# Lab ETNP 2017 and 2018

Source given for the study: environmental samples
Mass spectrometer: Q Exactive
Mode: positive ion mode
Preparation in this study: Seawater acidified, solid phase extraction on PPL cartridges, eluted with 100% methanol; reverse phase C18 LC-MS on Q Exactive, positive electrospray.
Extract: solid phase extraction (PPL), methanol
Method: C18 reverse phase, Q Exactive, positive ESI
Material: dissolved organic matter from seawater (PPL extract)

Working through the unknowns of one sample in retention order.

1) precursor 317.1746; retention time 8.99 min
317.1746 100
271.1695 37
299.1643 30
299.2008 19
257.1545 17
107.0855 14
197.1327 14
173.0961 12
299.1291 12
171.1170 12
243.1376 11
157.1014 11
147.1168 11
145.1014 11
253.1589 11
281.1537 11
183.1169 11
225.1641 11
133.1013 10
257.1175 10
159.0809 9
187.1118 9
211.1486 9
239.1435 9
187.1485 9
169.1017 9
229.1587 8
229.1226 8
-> Ion C19H25O4+, likely [M+H]+ of C19H24O4; structure open.
Peaks:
- m/z 107.0855 C8H11+
- m/z 133.1013 C10H13+
- m/z 145.1014 C11H13+
- m/z 147.1168 C11H15+
- m/z 157.1014 C12H13+
- m/z 159.0809 C11H11O+
- m/z 169.1017 C13H13+
- m/z 171.1170 C13H15+
- m/z 173.0961 C12H13O+
- m/z 183.1169 C14H15+
- m/z 187.1118 C13H15O+
- m/z 187.1485 C14H19+
- m/z 197.1327 C15H17+
- m/z 211.1486 C16H19+
- m/z 225.1641 C17H21+ loss of C2H4O4
- m/z 229.1226 C15H17O2+ loss of C4H8O2
- m/z 229.1587 C16H21O+ loss of C3H4O3
- m/z 239.1435 C17H19O+ loss of C2H6O3
- m/z 243.1376 C16H19O2+ loss of C3H6O2
- m/z 253.1589 C18H21O+ loss of CH2O2 + H2O
- m/z 257.1175 C16H17O3+ loss of C3H8O
- m/z 257.1545 C17H21O2+ loss of C2H4O2
- m/z 271.1695 C18H23O2+ loss of CH2O2
- m/z 281.1537 C19H21O2+ loss of 2 H2O
- m/z 299.1643 C19H23O3+ loss of H2O
- m/z 317.1746 precursor

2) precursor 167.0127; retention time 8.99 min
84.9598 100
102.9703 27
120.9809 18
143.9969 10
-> Reads as inorganic or metal-containing ion.

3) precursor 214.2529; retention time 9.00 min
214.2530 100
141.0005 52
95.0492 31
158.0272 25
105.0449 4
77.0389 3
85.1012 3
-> Ion formula probably C14H32N+. Much of the strong signal is not assigned to this ion.

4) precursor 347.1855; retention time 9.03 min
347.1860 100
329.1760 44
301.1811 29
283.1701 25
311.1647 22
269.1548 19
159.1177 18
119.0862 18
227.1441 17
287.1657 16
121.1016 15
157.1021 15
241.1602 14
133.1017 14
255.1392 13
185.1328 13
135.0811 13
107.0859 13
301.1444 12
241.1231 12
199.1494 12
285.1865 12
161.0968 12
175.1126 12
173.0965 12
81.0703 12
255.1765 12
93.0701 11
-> Ion formula C20H27O5+; adduct and structure open.
Peaks:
- m/z 81.0703 C6H9+
- m/z 93.0701 C7H9+
- m/z 107.0859 C8H11+
- m/z 119.0862 C9H11+
- m/z 121.1016 C9H13+
- m/z 133.1017 C10H13+
- m/z 135.0811 C9H11O+
- m/z 157.1021 C12H13+
- m/z 159.1177 C12H15+
- m/z 161.0968 C11H13O+
- m/z 173.0965 C12H13O+
- m/z 175.1126 C12H15O+
- m/z 185.1328 C14H17+
- m/z 227.1441 C16H19O+
- m/z 241.1231 C16H17O2+
- m/z 269.1548 C18H21O2+ loss of C2H6O3
- m/z 283.1701 C19H23O2+ loss of CH2O2 + H2O
- m/z 301.1444 C18H21O4+ loss of C2H6O
- m/z 311.1647 C20H23O3+ loss of 2 H2O
- m/z 347.1860 precursor

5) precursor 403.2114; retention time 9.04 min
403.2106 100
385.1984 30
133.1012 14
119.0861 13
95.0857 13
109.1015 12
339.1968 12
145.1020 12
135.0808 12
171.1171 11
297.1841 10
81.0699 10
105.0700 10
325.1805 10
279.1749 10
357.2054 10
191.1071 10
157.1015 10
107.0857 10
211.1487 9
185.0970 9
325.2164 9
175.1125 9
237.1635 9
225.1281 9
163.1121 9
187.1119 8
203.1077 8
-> Ion formula C23H31O6+; adduct and structure open.
Peaks:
- m/z 81.0699 C6H9+
- m/z 95.0857 C7H11+
- m/z 105.0700 C8H9+
- m/z 107.0857 C8H11+
- m/z 109.1015 C8H13+
- m/z 119.0861 C9H11+
- m/z 133.1012 C10H13+
- m/z 135.0808 C9H11O+
- m/z 145.1020 C11H13+
- m/z 157.1015 C12H13+
- m/z 163.1121 C11H15O+
- m/z 171.1171 C13H15+
- m/z 175.1125 C12H15O+
- m/z 185.0970 C13H13O+
- m/z 187.1119 C13H15O+
- m/z 191.1071 C12H15O2+
- m/z 203.1077 C13H15O2+
- m/z 211.1487 C16H19+
- m/z 225.1281 C16H17O+
- m/z 237.1635 C18H21+
- m/z 279.1749 C20H23O+
- m/z 297.1841 C20H25O2+
- m/z 325.1805 C21H25O3+ loss of C2H6O3
- m/z 325.2164 C22H29O2+ loss of CH2O4
- m/z 357.2054 C22H29O4+ loss of CH2O2
- m/z 403.2106 precursor
Structure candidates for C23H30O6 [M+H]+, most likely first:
- CC12CCC3C(CCC4(O)CC(=O)CCC34C=O)C1(O)CCC2C1=CC(=O)OC1, p=0.15
- CC12CCC(=O)C=C1CC(C(=O)O)C1C2C(O)CC2(C)C1CCC21CCC(=O)O1, p=0.06
- something else, p=0.79

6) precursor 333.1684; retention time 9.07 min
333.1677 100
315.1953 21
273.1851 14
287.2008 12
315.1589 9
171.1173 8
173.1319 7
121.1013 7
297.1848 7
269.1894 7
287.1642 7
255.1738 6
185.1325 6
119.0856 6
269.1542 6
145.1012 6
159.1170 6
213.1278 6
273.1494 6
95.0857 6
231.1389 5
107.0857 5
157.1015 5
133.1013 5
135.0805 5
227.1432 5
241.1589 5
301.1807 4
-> Losses from the precursor: H2O to 315.1589, CH2O2 to 287.1642. Low-mass fragments fit 171.1173 C13H15+, 159.1170 C12H15+, 157.1015 C12H13+, 145.1012 C11H13+, 135.0805 C9H11O+, 133.1013 C10H13+, 121.1013 C9H13+, 119.0856 C9H11+, 107.0857 C8H11+, 95.0857 C7H11+.

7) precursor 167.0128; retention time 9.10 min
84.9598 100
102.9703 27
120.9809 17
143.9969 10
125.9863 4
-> Reads as inorganic or metal-containing ion.

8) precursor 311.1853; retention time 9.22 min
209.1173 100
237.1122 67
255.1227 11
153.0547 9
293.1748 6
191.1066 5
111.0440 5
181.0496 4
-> Ion C17H27O5+, likely [M+H]+ of C17H26O5; structure open.
Peaks:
- m/z 111.0440 C6H7O2+
- m/z 153.0547 C8H9O3+
- m/z 181.0496 C9H9O4+
- m/z 191.1066 C12H15O2+
- m/z 209.1173 C12H17O3+
- m/z 237.1122 C13H17O4+ loss of C4H10O
- m/z 255.1227 C13H19O5+ loss of C4H8
- m/z 293.1748 C17H25O4+ loss of H2O

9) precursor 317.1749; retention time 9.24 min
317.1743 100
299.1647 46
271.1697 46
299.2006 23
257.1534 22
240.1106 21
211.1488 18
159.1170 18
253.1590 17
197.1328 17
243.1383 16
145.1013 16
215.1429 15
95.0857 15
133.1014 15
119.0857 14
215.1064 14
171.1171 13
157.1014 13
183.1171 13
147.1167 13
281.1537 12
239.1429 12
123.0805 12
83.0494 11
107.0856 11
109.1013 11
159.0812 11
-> Ion C19H25O4+, likely [M+H]+ of C19H24O4; structure open.
Peaks:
- m/z 83.0494 C5H7O+
- m/z 95.0857 C7H11+
- m/z 107.0856 C8H11+
- m/z 109.1013 C8H13+
- m/z 119.0857 C9H11+
- m/z 123.0805 C8H11O+
- m/z 133.1014 C10H13+
- m/z 145.1013 C11H13+
- m/z 147.1167 C11H15+
- m/z 157.1014 C12H13+
- m/z 159.0812 C11H11O+
- m/z 159.1170 C12H15+
- m/z 171.1171 C13H15+
- m/z 183.1171 C14H15+
- m/z 197.1328 C15H17+
- m/z 211.1488 C16H19+
- m/z 215.1064 C14H15O2+
- m/z 215.1429 C15H19O+
- m/z 239.1429 C17H19O+ loss of C2H6O3
- m/z 243.1383 C16H19O2+ loss of C3H6O2
- m/z 253.1590 C18H21O+ loss of CH2O2 + H2O
- m/z 257.1534 C17H21O2+ loss of C2H4O2
- m/z 271.1697 C18H23O2+ loss of CH2O2
- m/z 281.1537 C19H21O2+ loss of 2 H2O
- m/z 299.1647 C19H23O3+ loss of H2O
- m/z 317.1743 precursor

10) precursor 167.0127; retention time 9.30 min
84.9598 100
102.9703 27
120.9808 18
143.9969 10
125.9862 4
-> Reads as inorganic or metal-containing ion.

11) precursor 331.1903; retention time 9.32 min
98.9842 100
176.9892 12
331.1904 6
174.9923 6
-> Ion formula C20H27O4+; adduct and structure open. This scan alone may not settle the call. Much of the strong signal is not assigned to this ion.

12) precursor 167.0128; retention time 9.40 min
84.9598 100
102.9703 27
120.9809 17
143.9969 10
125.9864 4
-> Reads as inorganic or metal-containing ion.

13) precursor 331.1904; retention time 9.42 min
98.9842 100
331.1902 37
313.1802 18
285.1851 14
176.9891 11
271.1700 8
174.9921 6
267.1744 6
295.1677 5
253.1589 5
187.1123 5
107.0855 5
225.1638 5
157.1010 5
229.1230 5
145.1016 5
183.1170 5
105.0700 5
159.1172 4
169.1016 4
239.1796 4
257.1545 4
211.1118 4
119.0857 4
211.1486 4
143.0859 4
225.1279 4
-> Ion formula C20H27O4+; adduct and structure open. Much of the strong signal is not assigned to this ion.

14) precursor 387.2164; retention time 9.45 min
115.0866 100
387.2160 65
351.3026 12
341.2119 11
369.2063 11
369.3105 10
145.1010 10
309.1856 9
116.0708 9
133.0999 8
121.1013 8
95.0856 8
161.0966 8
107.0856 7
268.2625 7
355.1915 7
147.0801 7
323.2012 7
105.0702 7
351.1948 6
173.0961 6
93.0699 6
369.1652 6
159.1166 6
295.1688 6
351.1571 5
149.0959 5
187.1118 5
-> Ion formula probably C23H31O5+.

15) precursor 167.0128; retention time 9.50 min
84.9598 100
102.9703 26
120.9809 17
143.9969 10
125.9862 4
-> Reads as inorganic or metal-containing ion.

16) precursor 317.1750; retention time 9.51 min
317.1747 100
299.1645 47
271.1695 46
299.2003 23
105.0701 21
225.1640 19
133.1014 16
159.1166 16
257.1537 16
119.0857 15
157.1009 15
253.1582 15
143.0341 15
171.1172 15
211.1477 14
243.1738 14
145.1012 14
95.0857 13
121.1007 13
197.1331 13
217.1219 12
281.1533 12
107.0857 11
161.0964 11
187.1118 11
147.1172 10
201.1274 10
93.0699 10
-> Ion C19H25O4+, likely [M+H]+ of C19H24O4; structure open.
Peaks:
- m/z 93.0699 C7H9+
- m/z 95.0857 C7H11+
- m/z 105.0701 C8H9+
- m/z 107.0857 C8H11+
- m/z 119.0857 C9H11+
- m/z 121.1007 C9H13+
- m/z 133.1014 C10H13+
- m/z 143.0341 C6H7O4+
- m/z 145.1012 C11H13+
- m/z 147.1172 C11H15+
- m/z 157.1009 C12H13+
- m/z 159.1166 C12H15+
- m/z 161.0964 C11H13O+
- m/z 171.1172 C13H15+
- m/z 187.1118 C13H15O+
- m/z 197.1331 C15H17+
- m/z 201.1274 C14H17O+
- m/z 211.1477 C16H19+
- m/z 217.1219 C14H17O2+
- m/z 225.1640 C17H21+ loss of C2H4O4
- m/z 243.1738 C17H23O+ loss of C2H2O3
- m/z 253.1582 C18H21O+ loss of CH2O2 + H2O
- m/z 257.1537 C17H21O2+ loss of C2H4O2
- m/z 271.1695 C18H23O2+ loss of CH2O2
- m/z 281.1533 C19H21O2+ loss of 2 H2O
- m/z 299.1645 C19H23O3+ loss of H2O
- m/z 317.1747 precursor

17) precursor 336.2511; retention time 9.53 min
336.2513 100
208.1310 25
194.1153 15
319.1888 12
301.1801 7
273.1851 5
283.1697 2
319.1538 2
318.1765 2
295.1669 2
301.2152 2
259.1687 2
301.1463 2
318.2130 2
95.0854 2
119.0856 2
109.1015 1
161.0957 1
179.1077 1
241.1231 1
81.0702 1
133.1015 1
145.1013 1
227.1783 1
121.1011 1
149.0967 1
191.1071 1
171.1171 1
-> Ion C18H35NNaO3+, likely [M+Na]+ of C18H35NO3; structure open. This scan alone may not settle the call.
Peaks:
- m/z 81.0702 C6H9+
- m/z 95.0854 C7H11+
- m/z 109.1015 C8H13+
- m/z 119.0856 C9H11+
- m/z 121.1011 C9H13+
- m/z 133.1015 C10H13+
- m/z 145.1013 C11H13+
- m/z 149.0967 C10H13O+
- m/z 161.0957 C11H13O+
- m/z 171.1171 C13H15+
- m/z 179.1077 C11H15O2+
- m/z 194.1153 C9H17NNaO2+
- m/z 208.1310 C10H19NNaO2+
- m/z 336.2513 precursor
Structure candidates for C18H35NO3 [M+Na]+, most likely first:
- N-palmitoylglycine, CCCCCCCCCCCCCCCC(=O)NCC(=O)O, p=0.31
- something else, p=0.69

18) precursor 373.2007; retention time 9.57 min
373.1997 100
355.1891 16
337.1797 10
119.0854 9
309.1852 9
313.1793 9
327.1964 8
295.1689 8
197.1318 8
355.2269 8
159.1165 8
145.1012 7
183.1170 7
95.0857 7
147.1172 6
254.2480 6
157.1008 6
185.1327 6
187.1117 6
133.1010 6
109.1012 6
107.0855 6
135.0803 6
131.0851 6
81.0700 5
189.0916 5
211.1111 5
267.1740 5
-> Ion formula C22H29O5+; adduct and structure open.
Peaks:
- m/z 81.0700 C6H9+
- m/z 95.0857 C7H11+
- m/z 107.0855 C8H11+
- m/z 109.1012 C8H13+
- m/z 119.0854 C9H11+
- m/z 131.0851 C10H11+
- m/z 133.1010 C10H13+
- m/z 135.0803 C9H11O+
- m/z 145.1012 C11H13+
- m/z 147.1172 C11H15+
- m/z 157.1008 C12H13+
- m/z 159.1165 C12H15+
- m/z 183.1170 C14H15+
- m/z 185.1327 C14H17+
- m/z 187.1117 C13H15O+
- m/z 189.0916 C12H13O2+
- m/z 197.1318 C15H17+
- m/z 211.1111 C15H15O+
- m/z 267.1740 C19H23O+
- m/z 295.1689 C20H23O2+ loss of C2H6O3
- m/z 309.1852 C21H25O2+ loss of CH2O2 + H2O
- m/z 313.1793 C20H25O3+ loss of C2H4O2
- m/z 327.1964 C21H27O3+ loss of CH2O2
- m/z 337.1797 C22H25O3+ loss of 2 H2O
- m/z 373.1997 precursor

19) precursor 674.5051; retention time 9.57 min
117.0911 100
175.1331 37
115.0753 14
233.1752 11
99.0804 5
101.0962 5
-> [M+NH4]+ of C33H68O12, probably PPG (11), CC(O)COC(C)COC(C)COC(C)COC(C)COC(C)COC(C)COC(C)COC(C)COC(C)COC(C)CO. Likely class: Organooxygen compounds.
Peaks:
- m/z 99.0804 C6H11O+
- m/z 101.0962 C6H13O+
- m/z 115.0753 C6H11O2+
- m/z 117.0911 C6H13O2+
- m/z 175.1331 C9H19O3+
- m/z 233.1752 C12H25O4+
Structure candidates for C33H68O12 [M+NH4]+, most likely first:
- PPG (11), CC(O)COC(C)COC(C)COC(C)COC(C)COC(C)COC(C)COC(C)COC(C)COC(C)COC(C)CO, p=0.71
- something else, p=0.29
